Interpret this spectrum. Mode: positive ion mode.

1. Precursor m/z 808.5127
57.0688 / 720, 58.0733 / 591, 67.0539 / 946 "C5H7+", 71.0485 / 743 "C4H7O+", 71.0835 / 445, 77.0389 / 387 "C6H5+", 81.0685 / 378, 86.0954 / 999 "C5H12N+", 91.0542 / 915 "C7H7+", 95.0859 / 447 "C7H11+", 96.0858 / 291, 97.1022 / 299, 104.1051 / 404, 107.0862 / 362 "C8H11+", 108.0878 / 326, 117.0687 / 488, 117.0907 / 510 "C6H13O2+", 132.0873 / 393, 149.0446 / 493 "C5H9O5+", 154.0788 / 297, 155.0871 / 316, 169.1008 / 825 "C13H13+", 171.1156 / 319, 184.0733 / 568, 203.1653 / 421, 264.2651 / 295, 302.7860 / 332, 306.2487 / 342
ID: A weak lead: PS 38:5;O, C44H76NO11P, [M+H-H2O]+. RT = 5.7 min

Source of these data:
Sample origin: Tunicata
Instrument: 6545 Q-TOF LC/MS
Preparation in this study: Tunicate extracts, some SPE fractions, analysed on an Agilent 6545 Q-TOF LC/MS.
Method: Agilent 6545 Q-TOF LC/MS
Material: tunicate
Data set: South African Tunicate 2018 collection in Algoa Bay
Keywords: tunicate, Didemnum, lissoclinum, Proteobacteria, Natural Product, South African
